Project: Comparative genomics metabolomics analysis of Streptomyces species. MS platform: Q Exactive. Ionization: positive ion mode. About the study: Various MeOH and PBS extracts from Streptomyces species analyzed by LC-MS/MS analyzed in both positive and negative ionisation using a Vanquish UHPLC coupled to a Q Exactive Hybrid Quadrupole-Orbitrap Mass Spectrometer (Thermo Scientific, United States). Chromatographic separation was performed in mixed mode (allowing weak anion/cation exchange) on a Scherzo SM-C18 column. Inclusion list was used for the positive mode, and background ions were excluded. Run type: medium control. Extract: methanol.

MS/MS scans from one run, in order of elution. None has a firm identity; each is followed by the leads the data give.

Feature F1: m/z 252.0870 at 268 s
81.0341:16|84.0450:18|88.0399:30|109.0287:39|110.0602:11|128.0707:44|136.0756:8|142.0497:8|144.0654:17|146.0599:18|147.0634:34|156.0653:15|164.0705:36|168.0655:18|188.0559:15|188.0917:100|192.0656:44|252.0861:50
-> Mass differences fit C2H4O2 to 192.0656. Tentative formulas, best first: C12H14NO5+ (87% of fragment height). If right, neutral C12H13NO5, [M+H]+. Assuming C12H14NO5+: main product ions: 192.0656 C10H10NO3+, 188.0559 C7H10NO5+, 168.0655 C8H10NO3+, 164.0705 C9H10NO2+, 156.0653 C7H10NO3+, 146.0599 C9H8NO+, 144.0654 C6H10NO3+, 142.0497 C6H8NO3+, 136.0756 C8H10NO+, 128.0707 C6H10NO2+, 110.0602 C6H8NO+, 109.0287 C6H5O2+, 88.0399 C3H6NO2+, 84.0450 C4H6NO+, 81.0341 C5H5O+. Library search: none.

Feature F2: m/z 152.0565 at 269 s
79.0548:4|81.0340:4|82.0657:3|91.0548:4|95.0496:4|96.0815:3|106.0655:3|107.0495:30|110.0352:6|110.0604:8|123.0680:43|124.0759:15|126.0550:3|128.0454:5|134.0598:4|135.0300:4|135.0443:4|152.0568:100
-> The ion is C5H6N5O+.

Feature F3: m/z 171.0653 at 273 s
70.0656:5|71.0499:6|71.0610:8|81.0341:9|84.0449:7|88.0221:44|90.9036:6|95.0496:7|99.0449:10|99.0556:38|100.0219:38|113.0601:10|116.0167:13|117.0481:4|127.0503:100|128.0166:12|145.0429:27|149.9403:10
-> Tentative composition C8H11O4+. Some main peaks are unassigned, so the spectrum may be mixed.

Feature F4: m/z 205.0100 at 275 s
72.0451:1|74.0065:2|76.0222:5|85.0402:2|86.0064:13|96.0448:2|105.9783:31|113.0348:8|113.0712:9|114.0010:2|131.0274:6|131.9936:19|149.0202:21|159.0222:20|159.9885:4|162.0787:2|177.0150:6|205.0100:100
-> Tentative composition C6H9N2O2S2+.
Fragment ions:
  72.0451: C3H6NO+
  74.0065: C2H4NS+
  76.0222: C2H6NS+
  85.0402: C3H5N2O+
  86.0064: C3H4NS+
  96.0448: C5H6NO+
  105.9783: C2H4NS2+ loss of C4H5NO2
  113.0348: C4H5N2O2+ loss of C2H4S2
  113.0712: C5H9N2O+ loss of COS2
  114.0010: C4H4NOS+ loss of C2H5NOS
  131.0274: C4H7N2OS+ loss of C2H2OS
  131.9936: C4H6NS2+ loss of C2H3NO2
  149.0202: C4H9N2S2+ loss of C2O2
  159.0222: C5H7N2O2S+ loss of CH2S
  159.9885: C5H6NOS2+ loss of CH3NO
  177.0150: C5H9N2OS2+ loss of CO
  205.0100: C6H9N2O2S2+ precursor

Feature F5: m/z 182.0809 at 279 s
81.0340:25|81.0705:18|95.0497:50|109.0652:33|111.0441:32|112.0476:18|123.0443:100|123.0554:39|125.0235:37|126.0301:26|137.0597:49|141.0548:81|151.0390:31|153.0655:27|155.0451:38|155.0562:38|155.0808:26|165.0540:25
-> Tentative composition C9H12NO3+.
Fragment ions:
  81.0340: C5H5O+
  81.0705: C6H9+
  95.0497: C6H7O+ loss of C3H5NO2
  109.0652: C7H9O+ loss of C2H3NO2
  111.0441: C6H7O2+ loss of C3H5NO
  123.0443: C7H7O2+ loss of C2H5NO
  125.0235: C6H5O3+ loss of C3H7N
  137.0597: C8H9O2+ loss of CH3NO
  141.0548: C7H9O3+ loss of C2H3N
  151.0390: C8H7O3+ loss of CH5N
  165.0540: C9H9O3+ loss of NH3

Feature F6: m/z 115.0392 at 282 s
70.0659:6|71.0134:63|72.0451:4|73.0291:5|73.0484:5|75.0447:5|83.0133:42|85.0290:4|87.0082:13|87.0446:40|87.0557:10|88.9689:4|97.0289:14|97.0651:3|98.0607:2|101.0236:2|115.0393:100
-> Likely formula C5H6O3 ([M+H]+, ion C5H7O3+).
Fragment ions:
  71.0134: C3H3O2+ loss of C2H4O
  73.0291: C3H5O2+ loss of C2H2O
  83.0133: C4H3O2+ loss of CH4O
  85.0290: C4H5O2+ loss of CH2O
  87.0082: C3H3O3+ loss of C2H4
  87.0446: C4H7O2+ loss of CO
  97.0289: C5H5O2+ loss of H2O
  115.0393: C5H7O3+ precursor

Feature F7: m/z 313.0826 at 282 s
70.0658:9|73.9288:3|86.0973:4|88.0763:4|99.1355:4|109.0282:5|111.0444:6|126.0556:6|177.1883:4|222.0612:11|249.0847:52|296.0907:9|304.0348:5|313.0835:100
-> Small ions: 126.0556 C6H8NO2+, 111.0444 C6H7O2+, 109.0282 C6H5O2+, 88.0763 C4H10NO+. Formula: undetermined. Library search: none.

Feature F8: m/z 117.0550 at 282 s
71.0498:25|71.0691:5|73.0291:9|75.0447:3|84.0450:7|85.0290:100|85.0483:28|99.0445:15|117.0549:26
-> Likely formula C5H8O3 ([M+H]+, ion C5H9O3+).
Fragment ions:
  71.0498: C4H7O+ loss of CH2O2
  73.0291: C3H5O2+ loss of C2H4O
  85.0290: C4H5O2+ loss of CH4O
  99.0445: C5H7O2+ loss of H2O
  117.0549: C5H9O3+ precursor

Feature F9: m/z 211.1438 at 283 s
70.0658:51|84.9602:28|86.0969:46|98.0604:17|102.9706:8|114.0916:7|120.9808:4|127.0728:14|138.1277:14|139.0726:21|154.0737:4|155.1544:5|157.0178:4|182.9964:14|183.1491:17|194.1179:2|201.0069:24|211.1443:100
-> [M+H]+ of C11H18N2O2; a weak lead is Cyclo(proline-leucine), CC(C)CC1NC(=O)C2CCCN2C1=O or something close to it. Likely class: Carboxylic acids and derivatives.
Structure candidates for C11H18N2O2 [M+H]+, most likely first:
  Cyclo(proline-leucine), CC(C)CC1NC(=O)C2CCCN2C1=O: 57%
  other: 43%
Fragment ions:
  70.0658: C4H8N+
  86.0969: C5H12N+
  98.0604: C5H8NO+
  114.0916: C6H12NO+ loss of C5H7NO
  138.1277: C9H16N+ loss of C2H3NO2
  155.1544: C9H19N2+ loss of C2O2
  183.1491: C10H19N2O+ loss of CO
  194.1179: C11H16NO2+ loss of NH3
  211.1443: C11H19N2O2+ precursor

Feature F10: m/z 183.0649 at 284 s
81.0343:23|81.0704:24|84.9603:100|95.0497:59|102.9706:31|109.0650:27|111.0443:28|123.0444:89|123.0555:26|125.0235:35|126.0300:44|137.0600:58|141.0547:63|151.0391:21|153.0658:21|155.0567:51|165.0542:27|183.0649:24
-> Mass differences fit C2H2O to 141.0547, CH2O2 to 137.0600, C2H4O2 to 123.0444, C2H2O3 to 109.0650. Small ions: 153.0658 C7H9N2O2+, 141.0547 C7H9O3+, 137.0600 C8H9O2+, 125.0235 C6H5O3+, 123.0555 C6H7N2O+, 123.0444 C7H7O2+, 111.0443 C6H7O2+, 109.0650 C7H9O+, 95.0497 C6H7O+, 81.0704 C6H9+. Formula: undetermined. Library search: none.

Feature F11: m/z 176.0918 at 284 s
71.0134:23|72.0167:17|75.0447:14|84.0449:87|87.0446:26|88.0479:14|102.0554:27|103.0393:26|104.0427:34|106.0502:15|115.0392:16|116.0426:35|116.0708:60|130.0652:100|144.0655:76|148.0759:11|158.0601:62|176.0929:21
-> Likely formula C7H13NO4 ([M+H]+, ion C7H14NO4+). Likely class: Carboxylic acids and derivatives.
Fragment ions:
  71.0134: C3H3O2+
  75.0447: C3H7O2+
  84.0449: C4H6NO+ loss of C3H8O3
  87.0446: C4H7O2+ loss of C3H7NO2
  102.0554: C4H8NO2+ loss of C3H6O2
  103.0393: C4H7O3+ loss of C3H7NO
  106.0502: C3H8NO3+ loss of C4H6O
  115.0392: C5H7O3+ loss of C2H7NO
  116.0708: C5H10NO2+ loss of C2H4O2
  144.0655: C6H10NO3+ loss of CH4O
  176.0929: C7H14NO4+ precursor

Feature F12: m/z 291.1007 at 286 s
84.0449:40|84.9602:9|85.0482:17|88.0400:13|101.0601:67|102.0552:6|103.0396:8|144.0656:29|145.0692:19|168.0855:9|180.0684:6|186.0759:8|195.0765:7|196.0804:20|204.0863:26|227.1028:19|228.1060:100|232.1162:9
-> Tentative composition C11H19N2O5S+.
Fragment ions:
  84.0449: C4H6NO+
  88.0400: C3H6NO2+
  101.0601: C5H9O2+
  102.0552: C4H8NO2+
  103.0396: C4H7O3+
  144.0656: C6H10NO3+
  145.0692: C7H13OS+
  180.0684: C6H14NO3S+
  186.0759: C8H12NO4+
  195.0765: C9H11N2O3+ loss of C2H8O2S
  196.0804: C10H14NOS+ loss of CH5NO4
  204.0863: C8H14NO5+ loss of C3H5NS
  227.1028: C10H15N2O4+ loss of CH4OS

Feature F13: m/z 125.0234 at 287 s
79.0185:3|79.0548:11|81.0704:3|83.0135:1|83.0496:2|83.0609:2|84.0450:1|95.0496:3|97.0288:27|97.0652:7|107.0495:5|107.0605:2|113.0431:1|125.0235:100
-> Tentative composition C6H5O3+.
Structure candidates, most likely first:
  O=C1C=CC(O)=CC1=O as [M+H]+ (in silico): 8%
  2,5-Furandicarboxaldehyde, O=Cc1ccc(C=O)o1 as [M+H]+: 6%
  cis,cis-muconic acid, O=C(O)C=CC=CC(=O)O as [M+H-H2O]+: 5%
  2-(5-oxofuran-2-ylidene)acetaldehyde, O=CC=C1C=CC(=O)O1 as [M+H]+: 3%
  other: 78%
Fragment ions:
  79.0185: C5H3O+ loss of CH2O2
  83.0135: C4H3O2+ loss of C2H2O
  97.0288: C5H5O2+ loss of CO
  125.0235: C6H5O3+ precursor

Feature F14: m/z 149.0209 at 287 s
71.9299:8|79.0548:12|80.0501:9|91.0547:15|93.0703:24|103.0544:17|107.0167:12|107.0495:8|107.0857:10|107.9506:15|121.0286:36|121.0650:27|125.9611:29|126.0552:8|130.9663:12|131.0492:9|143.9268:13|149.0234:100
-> Tentative composition C8H5O3+.

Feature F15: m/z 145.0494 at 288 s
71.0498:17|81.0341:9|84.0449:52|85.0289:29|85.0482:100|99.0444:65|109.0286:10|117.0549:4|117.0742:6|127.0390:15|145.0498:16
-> The ion is C6H9O4+.
